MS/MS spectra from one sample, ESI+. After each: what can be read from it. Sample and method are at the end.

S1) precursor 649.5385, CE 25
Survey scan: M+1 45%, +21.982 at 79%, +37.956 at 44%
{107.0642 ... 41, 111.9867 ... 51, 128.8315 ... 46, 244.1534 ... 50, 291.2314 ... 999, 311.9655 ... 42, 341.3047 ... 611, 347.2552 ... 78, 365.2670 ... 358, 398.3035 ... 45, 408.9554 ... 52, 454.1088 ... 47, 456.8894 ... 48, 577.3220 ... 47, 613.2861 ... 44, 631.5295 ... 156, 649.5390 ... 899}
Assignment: Ion formula probably C40H73O6+. Retention 1279 s.

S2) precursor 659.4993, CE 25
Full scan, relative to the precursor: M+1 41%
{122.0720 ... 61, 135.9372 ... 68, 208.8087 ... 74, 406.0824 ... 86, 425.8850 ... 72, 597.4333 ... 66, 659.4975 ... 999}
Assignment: The ion is C39H72KO5+. Another ion of the same compound would help confirm this. Retention 1301 s.

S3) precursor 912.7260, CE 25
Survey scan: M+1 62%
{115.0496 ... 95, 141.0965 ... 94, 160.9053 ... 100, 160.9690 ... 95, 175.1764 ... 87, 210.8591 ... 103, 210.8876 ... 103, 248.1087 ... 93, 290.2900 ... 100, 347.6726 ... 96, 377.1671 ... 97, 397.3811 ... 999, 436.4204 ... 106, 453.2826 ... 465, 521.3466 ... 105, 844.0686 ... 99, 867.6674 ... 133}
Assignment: Neutral losses: C2H7N to 867.6674. Retention 1348 s.

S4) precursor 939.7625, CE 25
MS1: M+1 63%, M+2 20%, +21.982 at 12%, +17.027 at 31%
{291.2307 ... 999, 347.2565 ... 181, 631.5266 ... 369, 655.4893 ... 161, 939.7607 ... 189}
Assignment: Ion formula probably C59H103O8+. Retention 1614 s.
Assigned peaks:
- m/z 939.7607 C59H103O8+ precursor
- m/z 655.4893 C41H67O6+
- m/z 631.5266 C40H71O5+
- m/z 347.2565 C22H35O3+
- m/z 291.2307 C19H31O2+

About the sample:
Species: Hevea pauciflora
Mass spectrometer: Thermo LTQ XL
Run details: material: latex; method: positive mode, reversed phase C18; sample source: Latex; species: H. pauciflora; chromatography: Reversed phase; CERI L-column3 C18 Metal-Free column (100 x 2mm, 2µm)
Dataset: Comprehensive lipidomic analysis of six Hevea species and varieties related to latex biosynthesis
